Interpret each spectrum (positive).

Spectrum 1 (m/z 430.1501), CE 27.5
strong (>30%): 413.123 [C22H21O8+ (loss of NH3)]
medium (5-30%): 70.066 [C4H8N+] 90.914 95.086 [C7H11+] 97.065 [C6H9O+] 194.087 305.113 311.357 327.050 [C17H11O7+ (loss of C5H13NO)] 417.133
Best ion formula, uncertain: C22H24NO8+. Confidence 0.74.

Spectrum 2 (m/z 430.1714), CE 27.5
strong (>30%): 88.040 [C3H6NO2+] 100.076 [C5H10NO+] 268.118 [C13H18NO5+ (loss of C6H10O5)] 430.171 [precursor]
medium (5-30%): 82.066 [C5H8N+] 85.029 [C4H5O2+] 127.039 [C6H7O3+] 163.076 [C10H11O2+] 181.086 [C10H13O3+] 304.139 [C13H22NO7+ (loss of C6H6O3)]
weak (<5%): 69.034
Best ion formula, uncertain: C19H28NO10+. Confidence 0.57.

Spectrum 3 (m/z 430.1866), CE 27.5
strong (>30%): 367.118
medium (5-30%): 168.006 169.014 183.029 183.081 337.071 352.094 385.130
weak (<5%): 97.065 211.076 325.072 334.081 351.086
Ranked ion formulas (unconfirmed): C23H28NO7+ (76% of fragment height). Assuming C23H28NO7+: assigned ions: 385.130 C21H21O7+, 367.118 C21H19O6+, 183.081 C13H11O+, 183.029 C8H7O5+, 169.014 C7H5O5+, 97.065 C6H9O+.

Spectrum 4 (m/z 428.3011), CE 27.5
strong (>30%): 67.055 [C5H7+] 81.070 [C6H9+] 95.086 [C7H11+] 112.076 291.195 365.232 [C21H33O5+ (loss of C2H9NO)] 383.113
medium (5-30%): 69.071 [C5H9+] 70.074 91.054 [C7H7+] 105.070 [C8H9+] 107.086 [C8H11+] 253.144 [C14H21O4+ (loss of C9H21NO2)] 297.039 309.962
Best ion formula, uncertain: C23H42NO6+. Confidence 0.87.

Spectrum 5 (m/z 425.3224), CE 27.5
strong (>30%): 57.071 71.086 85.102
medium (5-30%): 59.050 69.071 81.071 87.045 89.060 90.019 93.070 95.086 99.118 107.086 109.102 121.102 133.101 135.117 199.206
Fragments with one fitting formula: 135.117 C10H15+, 133.101 C10H13+, 121.102 C9H13+, 109.102 C8H13+, 107.086 C8H11+, 99.118 C7H15+, 95.086 C7H11+, 93.070 C7H9+, 89.060 C4H9O2+, 87.045 C4H7O2+, 85.102 C6H13+, 69.071 C5H9+.

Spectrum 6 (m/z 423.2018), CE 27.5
strong (>30%): 167.071 [C9H11O3+]
medium (5-30%): 79.055 [C6H7+] 81.071 [C6H9+] 105.070 [C8H9+] 107.050 [C7H7O+] 119.086 [C9H11+] 123.044 [C7H7O2+] 131.049 [C9H7O+] 133.065 [C9H9O+] 147.080 [C10H11O+] 161.060 [C10H9O2+] 163.075 [C10H11O2+] 193.086 [C11H13O3+]
weak (<5%): 78.047 91.055 [C7H7+] 95.086 [C7H11+] 103.055 [C8H7+] 107.086 [C8H11+]
[M+H]+ of C22H30O8; best candidate, uncertain: 5,5'-Dimethoxysecoisolariciresinol, COc1cc(CC(CO)C(CO)Cc2cc(OC)c(O)c(OC)c2)cc(OC)c1O. Confidence 0.53.
Chance of each structure for C22H30O8 [M+H]+: 53% 5,5'-Dimethoxysecoisolariciresinol, COc1cc(CC(CO)C(CO)Cc2cc(OC)c(O)c(OC)c2)cc(OC)c1O; 4% COc1cc(CC(O)C(O)CC(O)CCc2cc(OC)c(O)c(OC)c2)ccc1O; 43% not listed

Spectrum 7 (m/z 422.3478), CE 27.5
strong (>30%): 57.071 [C4H9+] 59.050 [C3H7O+] 71.086 [C5H11+] 73.029 [C3H5O2+] 85.102 [C6H13+] 404.362
medium (5-30%): 67.055 [C5H7+] 69.071 [C5H9+] 83.086 [C6H11+] 93.070 [C7H9+] 95.086 [C7H11+] 96.089 99.117 [C7H15+] 111.081 [C7H11O+] 117.091 [C6H13O2+] 139.075 [C8H11O2+] 199.205 [C13H27O+] 257.247 [C16H33O2+ (loss of C6H15NO4)]
Likely formula C22H44O6 ([M+NH4]+, ion C22H48NO6+). Confidence 0.76.

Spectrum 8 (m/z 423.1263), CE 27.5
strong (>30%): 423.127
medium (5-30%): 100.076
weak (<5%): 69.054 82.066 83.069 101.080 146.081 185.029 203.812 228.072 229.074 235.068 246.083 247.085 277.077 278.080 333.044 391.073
Fragments with one fitting formula: 146.081 C6H12NO3+, 100.076 C5H10NO+, 82.066 C5H8N+.

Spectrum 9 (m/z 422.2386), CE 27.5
strong (>30%): 81.034 [C5H5O+] 81.071 [C6H9+] 105.070 [C8H9+] 123.117 [C9H15+] 127.039 [C6H7O3+] 147.117 [C11H15+] 165.128 [C11H17O+] 229.144 [C12H21O4+ (loss of C7H15NO5)] 337.164 [C18H25O6+ (loss of CH11NO3)] 355.175 [C18H27O7+ (loss of CH9NO2)]
medium (5-30%): 67.055 [C5H7+] 69.034 [C4H5O+] 91.055 [C7H7+] 107.086 [C8H11+] 109.029 [C6H5O2+] 119.086 [C9H11+] 121.102 [C9H13+] 183.138 [C11H19O2+]
Likely formula C19H32O9 ([M+NH4]+, ion C19H36NO9+). Confidence 0.89.

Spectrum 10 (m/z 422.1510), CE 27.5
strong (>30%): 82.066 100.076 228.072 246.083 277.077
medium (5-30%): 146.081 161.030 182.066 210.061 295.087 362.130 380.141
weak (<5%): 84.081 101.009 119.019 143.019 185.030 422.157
Neutral losses: C2H4O2 to 362.130. Fragments with one fitting formula: 146.081 C6H12NO3+, 100.076 C5H10NO+, 82.066 C5H8N+.

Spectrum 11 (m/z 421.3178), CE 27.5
strong (>30%): 376.260 [C21H34N3O3+ (loss of C2H7N)]
medium (5-30%): 57.071 [C4H9+] 209.129 [C11H17N2O2+] 275.176 [C16H23N2O2+ (loss of C7H18N2O)] 293.186 [C16H25N2O3+ (loss of C7H16N2)] 302.187 421.315 [precursor]
weak (<5%): 218.129 292.202 [C16H26N3O2+ (loss of C7H15NO)]
Best ion formula, uncertain: C23H41N4O3+. Confidence 0.67.

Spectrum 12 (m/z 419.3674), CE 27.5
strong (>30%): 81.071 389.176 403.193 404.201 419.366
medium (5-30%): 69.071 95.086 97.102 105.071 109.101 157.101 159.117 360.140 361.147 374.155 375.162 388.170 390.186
Fragments with one fitting formula: 159.117 C12H15+, 157.101 C12H13+, 109.101 C8H13+, 95.086 C7H11+, 81.071 C6H9+.

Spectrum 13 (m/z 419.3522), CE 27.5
strong (>30%): 85.066 [C5H9O+] 171.065 401.342 [C27H45O2+ (loss of H2O)] 419.354 [precursor]
medium (5-30%): 55.055 [C4H7+] 57.071 [C4H9+] 67.055 [C5H7+] 68.998 [C3HO2+] 69.071 [C5H9+] 71.086 [C5H11+] 81.071 [C6H9+] 83.086 [C6H11+] 85.102 [C6H13+] 95.086 [C7H11+] 97.102 [C7H13+] 149.024 169.086 [C9H13O3+] 205.123 [C13H17O2+]
Ion formula C27H47O3+; adduct and structure open. Confidence 0.97.

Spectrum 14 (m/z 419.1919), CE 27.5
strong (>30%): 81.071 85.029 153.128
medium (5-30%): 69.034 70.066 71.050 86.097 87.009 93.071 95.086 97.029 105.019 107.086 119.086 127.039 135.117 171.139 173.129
Neutral losses: C12H20O10 to 95.086. Fragments with one fitting formula: 173.129 C8H17N2O2+, 171.139 C10H19O2+, 153.128 C10H17O+, 135.117 C10H15+, 127.039 C6H7O3+, 119.086 C9H11+, 107.086 C8H11+, 105.019 C3H5O4+, 95.086 C7H11+, 86.097 C5H12N+, 81.071 C6H9+. Often a marker: 86.097 (leucine or isoleucine immonium); isomers are possible.

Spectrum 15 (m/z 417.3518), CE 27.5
strong (>30%): 67.055 [C5H7+] 81.071 [C6H9+] 95.086 [C7H11+] 109.102 [C8H13+] 123.117 [C9H15+] 165.164 [C12H21+]
medium (5-30%): 55.055 [C4H7+] 57.071 [C4H9+] 69.071 [C5H9+] 71.086 [C5H11+] 79.055 [C6H7+] 85.102 [C6H13+] 93.071 [C7H9+] 107.086 [C8H11+] 137.133 [C10H17+] 157.102 [C12H13+] 305.226 [C23H29+ (loss of C8H16)] 417.352 [precursor]
Best ion formula, uncertain: C31H45+. Confidence 0.63.
